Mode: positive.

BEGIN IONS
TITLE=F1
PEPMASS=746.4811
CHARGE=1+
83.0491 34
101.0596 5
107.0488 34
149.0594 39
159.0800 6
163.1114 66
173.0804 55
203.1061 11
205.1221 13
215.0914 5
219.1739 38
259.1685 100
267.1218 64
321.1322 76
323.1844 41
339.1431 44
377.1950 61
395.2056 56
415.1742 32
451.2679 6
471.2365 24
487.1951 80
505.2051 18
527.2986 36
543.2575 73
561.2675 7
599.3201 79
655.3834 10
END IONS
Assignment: Likely formula C42H64O10 ([M+NH4]+, ion C42H68NO10+). Likely class: Benzene and substituted derivatives. (p = 0.88). Retention time: 384 s.
Peak assignments: 83.0491: C5H7O+; 101.0596: C5H9O2+; 107.0488: C7H7O+; 149.0594: C9H9O2+; 159.0800: C11H11O+; 163.1114: C11H15O+; 173.0804: C8H13O4+; 203.1061: C13H15O2+; 205.1221: C13H17O2+; 215.0914: C10H15O5+; 219.1739: C15H23O+; 259.1685: C17H23O2+; 267.1218: C14H19O5+; 321.1322: C17H21O6+; 323.1844: C18H27O5+; 339.1431: C17H23O7+; 377.1950: C21H29O6+; 395.2056: C21H31O7+; 415.1742: C23H27O7+; 451.2679: C25H39O7+; 471.2365: C27H35O7+; 505.2051: C26H33O10+; 527.2986: C31H43O7+; 561.2675: C30H41O10+ (C12H27N lost)
Candidates for C42H64O10 [M+NH4]+, with the chance of each: CC(C)(C)c1cc(CCC(=O)OCC(CO)(COC(=O)CCO)COC(=O)CCc2cc(C(C)(C)C)c(O)c(C(C)(C)C)c2)cc(C(C)(C)C)c1O (in silico) 6%; CC(C)(C)c1cc(CCC(=O)OCC(CO)(COCCC(=O)O)COC(=O)CCc2cc(C(C)(C)C)c(O)c(C(C)(C)C)c2)cc(C(C)(C)C)c1O (in silico) 6%; none of these 88%

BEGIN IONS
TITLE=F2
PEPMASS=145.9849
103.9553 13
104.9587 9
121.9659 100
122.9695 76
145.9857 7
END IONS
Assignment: Likely inorganic or metal-containing ion. (p = 0.80). Retention time: 374 s.

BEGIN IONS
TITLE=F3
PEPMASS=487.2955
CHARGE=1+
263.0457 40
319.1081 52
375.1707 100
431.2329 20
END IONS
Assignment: [M+H]+ of C29H43O4P; best candidate, uncertain: CC(C)(C)c1cc2c(c(C(C)(C)C)c1)OP(=O)(O)Oc1c(cc(C(C)(C)C)cc1C(C)(C)C)C2. Likely class: Organic phosphoric acids and derivatives. (p = 0.54). Retention time: 367 s.
Peak assignments: 263.0457: C13H12O4P+; 319.1081: C17H20O4P+ (C12H24 lost); 375.1707: C21H28O4P+ (C8H16 lost); 431.2329: C25H36O4P+ (C4H8 lost)
Candidates for C29H43O4P [M+H]+, with the chance of each: CC(C)(C)c1cc2c(c(C(C)(C)C)c1)OP(=O)(O)Oc1c(cc(C(C)(C)C)cc1C(C)(C)C)C2 54%; CC(C)(C)c1ccc2c(C(C)(C)C)c1Cc1c(C(C)(C)C)ccc(c1C(C)(C)C)OP(=O)(O)O2 4%; COP1(=O)Oc2c(cc(C(C)(C)C)cc2C(C)(C)C)-c2cc(C(C)(C)C)cc(C(C)(C)C)c2O1 4%; CC(C)(C)c1cc2c(c(C(C)(C)C)c1)Cc1c(cc(C(C)(C)C)cc1C(C)(C)C)OP(=O)(O)O2 4%; none of these 34%

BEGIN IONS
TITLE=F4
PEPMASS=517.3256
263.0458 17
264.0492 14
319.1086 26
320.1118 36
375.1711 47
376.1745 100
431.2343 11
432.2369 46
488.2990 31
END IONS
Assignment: Best ion formula, uncertain: C29H45N2O6+. This ion alone may not settle the call. (p = 0.50). Retention time: 375 s.
Peak assignments: 264.0492: C12H10NO6+; 320.1118: C16H18NO6+ (C13H27N lost); 376.1745: C20H26NO6+ (C9H19N lost); 432.2369: C24H34NO6+ (C5H11N lost); 488.2990: C28H42NO6+ (CH3N lost)

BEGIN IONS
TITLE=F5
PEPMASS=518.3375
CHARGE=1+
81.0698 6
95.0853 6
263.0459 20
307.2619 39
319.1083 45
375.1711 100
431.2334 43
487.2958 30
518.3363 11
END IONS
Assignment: Losses from the precursor: CH5N to 487.2958. By mass alone: 95.0853 C7H11+, 81.0698 C6H9+. Candidate ion formulas, none certain: C30H49NO4P+, score 0.41. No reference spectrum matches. Retention time: 384 s.

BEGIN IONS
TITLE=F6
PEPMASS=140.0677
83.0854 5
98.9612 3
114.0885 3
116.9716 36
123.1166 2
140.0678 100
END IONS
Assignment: Likely inorganic or metal-containing ion. This scan alone may not settle the call. (p = 0.78). Retention time: 386 s.

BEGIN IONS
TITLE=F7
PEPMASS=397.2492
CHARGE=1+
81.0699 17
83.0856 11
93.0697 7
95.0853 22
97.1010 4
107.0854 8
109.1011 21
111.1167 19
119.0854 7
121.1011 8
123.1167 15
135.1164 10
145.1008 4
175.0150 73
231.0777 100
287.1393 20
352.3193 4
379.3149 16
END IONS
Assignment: Best ion formula, uncertain: C24H38KO2+. This ion alone may not settle the call. (p = 0.57). Retention time: 367 s.
Peak assignments: 81.0699: C6H9+; 83.0856: C6H11+; 93.0697: C7H9+; 95.0853: C7H11+; 97.1010: C7H13+; 107.0854: C8H11+; 109.1011: C8H13+; 111.1167: C8H15+; 119.0854: C9H11+; 121.1011: C9H13+; 123.1167: C9H15+; 135.1164: C10H15+; 145.1008: C11H13+; 175.0150: C8H8KO2+; 231.0777: C12H16KO2+ (C12H22 lost); 287.1393: C16H24KO2+ (C8H14 lost)

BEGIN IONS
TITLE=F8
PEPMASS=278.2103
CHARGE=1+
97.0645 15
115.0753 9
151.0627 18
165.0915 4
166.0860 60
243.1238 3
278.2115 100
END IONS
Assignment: [M+H]+ of C17H27NO2, probably 2-Ethylhexyl 4-(dimethylamino)benzoate, CCCCC(CC)COC(=O)c1ccc(N(C)C)cc1. Likely class: Benzene and substituted derivatives. (p = 0.89). Retention time: 380 s.
Peak assignments: 97.0645: C6H9O+ (C11H19NO lost); 115.0753: C6H11O2+ (C11H17N lost); 151.0627: C8H9NO2+•; 165.0915: C10H13O2+ (C7H15N lost); 166.0860: C9H12NO2+ (piece *OC(=O)c1ccc(N(C)C)cc1); 278.2115: C17H28NO2+ (precursor)
Candidates for C17H27NO2 [M+H]+, with the chance of each: 2-Ethylhexyl 4-(dimethylamino)benzoate, CCCCC(CC)COC(=O)c1ccc(N(C)C)cc1 89%; none of these 11%

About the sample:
Source: Homo sapiens
Acquired on: Q Exactive
Study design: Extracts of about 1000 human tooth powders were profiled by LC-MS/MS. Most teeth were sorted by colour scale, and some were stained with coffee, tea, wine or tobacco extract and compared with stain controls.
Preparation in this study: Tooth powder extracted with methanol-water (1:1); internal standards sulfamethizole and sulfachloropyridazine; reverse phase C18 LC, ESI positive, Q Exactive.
Clinical group: no disease reported
Material: tooth powder
Extract: methanol-water (1:1)
Method: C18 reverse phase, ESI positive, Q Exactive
Study: phase2 1000 teeth
